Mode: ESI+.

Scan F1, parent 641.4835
641.4839:100 [C33H69O11+ precursor]
133.0857:79 [C6H13O3+]
89.0596:54 [C4H9O2+]
177.1120:53 [C8H17O4+]
459.2814:42 [C20H43O11+]
221.1379:20 [C10H21O5+]
315.2909:18
183.2116:17 [C13H27+]
271.2641:13
85.1010:13 [C6H13+]
265.1640:12 [C12H25O6+]
113.1315:9 [C8H17+]
134.0883:8
99.1156:8
117.0904:8 [C6H13O2+]
460.2826:7
309.1937:7
283.1754:6 [C12H27O7+]
ID: [M+H]+ of C33H68O11; a weak lead is C13-Alcohol-10-ethoxylate, CCCCCCCCCCCCCOCCOCCOCCOCCOCCOCCOCCOCCOCCOCCO or something close to it. Class: Organooxygen compounds. Confidence 0.51. RT 391 s.
Possible structures for C33H68O11 [M+H]+ (probability): C13-Alcohol-10-ethoxylate, CCCCCCCCCCCCCOCCOCCOCCOCCOCCOCCOCCOCCOCCOCCO (0.34) | CC(C)CCCCCCCCCCOCCOCCOCCOCCOCCOCCOCCOCCOCCOCCO (0.03) | not listed (0.63)

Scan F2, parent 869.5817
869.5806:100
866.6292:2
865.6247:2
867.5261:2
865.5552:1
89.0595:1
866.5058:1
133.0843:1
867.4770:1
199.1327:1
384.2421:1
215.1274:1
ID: Ion formula probably C42H86NaO16+. This ion alone may not settle the call. RT 381 s.

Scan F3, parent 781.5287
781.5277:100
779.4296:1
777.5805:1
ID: Ion formula probably C38H78NaO14+. This ion alone may not settle the call. RT 382 s.

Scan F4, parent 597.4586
597.4572:100 [C31H65O10+ precursor]
133.0854:68 [C6H13O3+]
89.0597:65 [C4H9O2+]
415.2550:58 [C18H39O10+]
177.1119:56 [C8H17O4+]
221.1394:18
315.2909:17
183.2112:14 [C13H27+]
271.2629:13 [C17H35O2+]
99.1173:10 [C7H15+]
265.1633:9
113.1330:9 [C8H17+]
85.1018:9 [C6H13+]
327.2021:8 [C14H31O8+]
178.1155:7
283.1783:6
87.0435:6 [C4H7O2+]
227.2382:6
ID: Likely formula C31H64O10 ([M+H]+, ion C31H65O10+). Class: Organooxygen compounds. Confidence 0.84. RT 393 s.
Possible structures for C31H64O10 [M+H]+ (probability): CCCCCCCCCCCCCOCCOCCOCCOCCOCCOCCOCCOCCOCCO (0.35) | CCCCCCCCCCC(C)COCCOCCOCCOCCOCCOCCOCCOCCOCCO (0.04) | CC(C)CCCCCCCCCCOCCOCCOCCOCCOCCOCCOCCOCCOCCO (0.04) | CCCCCCCC(CCCCC)OCCOCCOCCOCCOCCOCCOCCOCCOCCO (0.03) | not listed (0.54)

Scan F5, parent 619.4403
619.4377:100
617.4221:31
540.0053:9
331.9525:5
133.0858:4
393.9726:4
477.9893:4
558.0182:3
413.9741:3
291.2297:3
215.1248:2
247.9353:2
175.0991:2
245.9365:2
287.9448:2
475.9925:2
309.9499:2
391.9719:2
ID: Ion formula probably C31H64NaO10+. This ion alone may not settle the call. RT 380 s.

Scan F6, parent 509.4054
327.2011:100 [C14H31O8+]
133.0859:86
509.4043:60 [C27H57O8+ precursor]
89.0599:52
177.1120:49
183.2117:18 [C13H27+]
328.2050:16
221.1391:12
283.1737:10
85.1019:9 [C6H13+]
315.2914:9
239.1493:8 [C10H23O6+]
99.1176:8 [C7H15+]
271.2610:7
113.1327:7 [C8H17+]
134.0878:7
127.1474:7 [C9H19+]
178.1138:4
ID: Likely formula C27H56O8 ([M+H]+, ion C27H57O8+). Confidence 0.90. RT 401 s.
Possible structures for C27H56O8 [M+H]+ (probability): CCCCCCCCCCCCCOCCOCCOCCOCCOCCOCCOCCO (0.27) | CC(C)CCCCCCCCCCOCCOCCOCCOCCOCCOCCOCCO (0.11) | not listed (0.62)

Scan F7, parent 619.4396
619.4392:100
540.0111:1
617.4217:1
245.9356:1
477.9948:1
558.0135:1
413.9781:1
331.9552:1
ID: Ion formula probably C31H64NaO10+. This ion alone may not settle the call. RT 386 s.

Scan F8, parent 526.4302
509.4053:100 [C27H57O8+ (NH3 lost)]
526.4338:90
89.0599:75
133.0863:53
327.2019:42 [C14H31O8+]
510.4070:28
465.3800:21 [C25H53O7+ (C2H7NO lost)]
177.1129:18
283.1758:13 [C12H27O7+]
221.1409:8
511.4118:7
113.1327:7 [C8H17+]
284.1846:7
271.2619:6
183.2098:6 [C13H27+]
99.1170:6 [C7H15+]
85.1004:5 [C6H13+]
175.0992:4
ID: Likely formula C27H56O8 ([M+NH4]+, ion C27H60NO8+). Class: Organooxygen compounds. Confidence 0.90. RT 402 s.
Possible structures for C27H56O8 [M+NH4]+ (probability): CCCCCCCCCCCCCOCCOCCOCCOCCOCCOCCOCCO (0.23) | CC(C)CCCCCCCCCCOCCOCCOCCOCCOCCOCCOCCO (0.16) | not listed (0.61)

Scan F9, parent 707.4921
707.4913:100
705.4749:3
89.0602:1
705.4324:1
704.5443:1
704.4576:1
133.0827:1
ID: Ion formula probably C46H69NaO2P+. A better scan would help confirm this. RT 383 s.

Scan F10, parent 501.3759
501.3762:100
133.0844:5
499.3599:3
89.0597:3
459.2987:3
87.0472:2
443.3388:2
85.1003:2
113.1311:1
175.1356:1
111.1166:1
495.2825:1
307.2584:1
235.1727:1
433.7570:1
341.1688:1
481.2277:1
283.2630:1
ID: Ion formula probably C26H54NaO7+. A better scan would help confirm this. RT 402 s.

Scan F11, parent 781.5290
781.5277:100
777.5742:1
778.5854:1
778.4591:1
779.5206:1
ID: Ion formula probably C38H78NaO14+. This ion alone may not settle the call. RT 384 s.

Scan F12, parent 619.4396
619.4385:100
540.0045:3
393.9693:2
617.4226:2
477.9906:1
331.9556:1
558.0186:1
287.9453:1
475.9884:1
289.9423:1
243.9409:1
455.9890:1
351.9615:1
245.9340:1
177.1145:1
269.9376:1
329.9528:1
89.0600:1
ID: Ion formula probably C31H64NaO10+. This ion alone may not settle the call. RT 384 s.

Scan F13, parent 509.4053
133.0858:100
327.2008:94 [C14H31O8+]
509.4062:73 [C27H57O8+ precursor]
89.0599:71
177.1127:49
183.2113:22 [C13H27+]
328.2043:17
221.1377:15
85.1017:13 [C6H13+]
315.2896:12 [C19H39O3+]
283.1754:11 [C12H27O7+]
271.2631:9 [C17H35O2+]
134.0888:8
99.1155:7
239.1496:7 [C10H23O6+]
117.0912:6 [C6H13O2+]
127.1497:6
113.1348:5
ID: Likely formula C27H56O8 ([M+H]+, ion C27H57O8+). Confidence 0.90. RT 396 s.
Possible structures for C27H56O8 [M+H]+ (probability): CCCCCCCCCCCCCOCCOCCOCCOCCOCCOCCOCCO (0.27) | CC(C)CCCCCCCCCCOCCOCCOCCOCCOCCOCCOCCO (0.11) | not listed (0.62)

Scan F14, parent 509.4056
327.2022:100 [C14H31O8+]
133.0862:100
89.0597:81
509.4045:72 [C27H57O8+ precursor]
177.1126:61
183.2111:20 [C13H27+]
328.2044:18
315.2900:12 [C19H39O3+]
85.1015:12 [C6H13+]
99.1171:11 [C7H15+]
221.1395:11
283.1752:10 [C12H27O7+]
239.1487:9 [C10H23O6+]
271.2620:9
113.1325:6 [C8H17+]
227.2342:6
134.0895:6
265.1689:5
ID: Likely formula C27H56O8 ([M+H]+, ion C27H57O8+). Confidence 0.89. RT 394 s.
Possible structures for C27H56O8 [M+H]+ (probability): CCCCCCCCCCCCCOCCOCCOCCOCCOCCOCCOCCO (0.27) | CC(C)CCCCCCCCCCOCCOCCOCCOCCOCCOCCOCCO (0.11) | not listed (0.62)

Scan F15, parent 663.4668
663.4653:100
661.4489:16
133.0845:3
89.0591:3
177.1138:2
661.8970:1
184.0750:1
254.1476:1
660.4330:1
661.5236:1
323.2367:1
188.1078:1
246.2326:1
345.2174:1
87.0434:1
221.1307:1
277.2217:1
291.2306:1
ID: Ion formula probably C33H68NaO11+. This ion alone may not settle the call. RT 381 s.

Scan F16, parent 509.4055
327.2017:100 [C14H31O8+]
133.0859:95
509.4052:84
89.0602:79
177.1126:49
85.1017:17 [C6H13+]
183.2119:17
221.1365:14
328.2034:14
283.1759:12 [C12H27O7+]
271.2613:11
99.1173:11 [C7H15+]
315.2887:10 [C19H39O3+]
227.2359:9
239.1477:8
127.1470:6
113.1326:6 [C8H17+]
125.1324:5 [C9H17+]
ID: Likely formula C27H56O8 ([M+H]+, ion C27H57O8+). Confidence 0.90. RT 395 s.
Possible structures for C27H56O8 [M+H]+ (probability): CCCCCCCCCCCCCOCCOCCOCCOCCOCCOCCOCCO (0.27) | CC(C)CCCCCCCCCCOCCOCCOCCOCCOCCOCCOCCO (0.11) | not listed (0.62)

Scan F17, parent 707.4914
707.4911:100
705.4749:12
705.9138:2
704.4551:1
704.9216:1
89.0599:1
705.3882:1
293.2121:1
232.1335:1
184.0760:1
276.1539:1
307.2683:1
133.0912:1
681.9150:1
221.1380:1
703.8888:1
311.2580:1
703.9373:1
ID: Ion formula probably C46H69NaO2P+. A better scan would help confirm this. RT 381 s.

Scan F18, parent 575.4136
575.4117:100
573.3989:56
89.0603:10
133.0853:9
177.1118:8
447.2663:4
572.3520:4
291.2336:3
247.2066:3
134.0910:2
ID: Ion formula probably C29H60NaO9+. This ion alone may not settle the call. RT 379 s.

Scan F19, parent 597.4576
597.4566:100 [C31H65O10+ precursor]
133.0854:73 [C6H13O3+]
89.0598:66 [C4H9O2+]
177.1123:56 [C8H17O4+]
415.2538:53 [C18H39O10+]
221.1381:21 [C10H21O5+]
315.2908:20
183.2121:17
265.1637:11 [C12H25O6+]
271.2655:11
416.2585:10
85.1011:9 [C6H13+]
371.2294:9
553.4317:8 [C29H61O9+ (C2H4O lost)]
178.1172:8
127.1444:8
309.1899:7 [C14H29O7+]
87.0427:6
ID: Likely formula C31H64O10 ([M+H]+, ion C31H65O10+). Class: Organooxygen compounds. Confidence 0.84. RT 391 s.
Possible structures for C31H64O10 [M+H]+ (probability): CCCCCCCCCCCCCOCCOCCOCCOCCOCCOCCOCCOCCOCCO (0.35) | CCCCCCCCCCC(C)COCCOCCOCCOCCOCCOCCOCCOCCOCCO (0.04) | CC(C)CCCCCCCCCCOCCOCCOCCOCCOCCOCCOCCOCCOCCO (0.04) | CCCCCCCC(CCCCC)OCCOCCOCCOCCOCCOCCOCCOCCOCCO (0.03) | not listed (0.54)

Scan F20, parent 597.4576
597.4581:100 [C31H65O10+ precursor]
133.0861:86 [C6H13O3+]
415.2534:63 [C18H39O10+]
89.0601:50 [C4H9O2+]
177.1128:46 [C8H17O4+]
221.1393:22 [C10H21O5+]
183.2101:19 [C13H27+]
315.2915:18
271.2657:12
416.2565:10
265.1642:10 [C12H25O6+]
85.1018:10 [C6H13+]
283.1764:9
99.1169:9 [C7H15+]
117.0913:7 [C6H13O2+]
371.2278:7 [C16H35O9+]
134.0895:7
309.1929:6
ID: Likely formula C31H64O10 ([M+H]+, ion C31H65O10+). Class: Organooxygen compounds. Confidence 0.81. RT 392 s.
Possible structures for C31H64O10 [M+H]+ (probability): CCCCCCCCCCCCCOCCOCCOCCOCCOCCOCCOCCOCCOCCO (0.35) | CCCCCCCCCCC(C)COCCOCCOCCOCCOCCOCCOCCOCCOCCO (0.04) | CC(C)CCCCCCCCCCOCCOCCOCCOCCOCCOCCOCCOCCOCCO (0.04) | CCCCCCCC(CCCCC)OCCOCCOCCOCCOCCOCCOCCOCCOCCO (0.03) | not listed (0.54)

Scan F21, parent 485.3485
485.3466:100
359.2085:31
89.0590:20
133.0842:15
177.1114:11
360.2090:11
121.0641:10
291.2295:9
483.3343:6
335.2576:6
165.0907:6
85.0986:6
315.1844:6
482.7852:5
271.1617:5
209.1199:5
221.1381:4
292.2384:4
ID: Ion formula C27H49O7+; adduct and structure open. A better scan would help confirm this. RT 378 s.

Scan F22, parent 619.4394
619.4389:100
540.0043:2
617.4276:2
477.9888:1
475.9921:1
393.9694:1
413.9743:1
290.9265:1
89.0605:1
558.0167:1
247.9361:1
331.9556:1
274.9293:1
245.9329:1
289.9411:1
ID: Ion formula probably C31H64NaO10+. This ion alone may not settle the call. RT 385 s.

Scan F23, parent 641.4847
641.4825:100 [C33H69O11+ precursor]
133.0856:66 [C6H13O3+]
177.1125:55 [C8H17O4+]
89.0600:49 [C4H9O2+]
459.2809:39 [C20H43O11+]
221.1393:18 [C10H21O5+]
315.2896:17 [C19H39O3+]
271.2651:12
183.2097:12 [C13H27+]
265.1645:10 [C12H25O6+]
309.1900:8 [C14H29O7+]
460.2833:8
99.1163:7 [C7H15+]
117.0898:6
161.1177:6 [C8H17O3+]
371.2275:6 [C16H35O9+]
85.1005:5 [C6H13+]
134.0889:5
ID: [M+H]+ of C33H68O11; a weak lead is C13-Alcohol-10-ethoxylate, CCCCCCCCCCCCCOCCOCCOCCOCCOCCOCCOCCOCCOCCOCCO or something close to it. Class: Organooxygen compounds. Confidence 0.51. RT 392 s.
Possible structures for C33H68O11 [M+H]+ (probability): C13-Alcohol-10-ethoxylate, CCCCCCCCCCCCCOCCOCCOCCOCCOCCOCCOCCOCCOCCOCCO (0.34) | CC(C)CCCCCCCCCCOCCOCCOCCOCCOCCOCCOCCOCCOCCOCCO (0.03) | not listed (0.63)

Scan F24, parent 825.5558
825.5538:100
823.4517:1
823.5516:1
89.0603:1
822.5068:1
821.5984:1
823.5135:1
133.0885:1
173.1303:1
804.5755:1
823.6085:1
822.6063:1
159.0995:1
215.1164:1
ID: Ion formula probably C40H82NaO15+. This ion alone may not settle the call. RT 381 s.

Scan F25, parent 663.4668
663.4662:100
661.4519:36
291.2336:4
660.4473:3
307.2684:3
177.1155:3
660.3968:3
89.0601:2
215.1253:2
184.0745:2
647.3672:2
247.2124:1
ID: Ion formula probably C33H68NaO11+. This ion alone may not settle the call. RT 379 s.
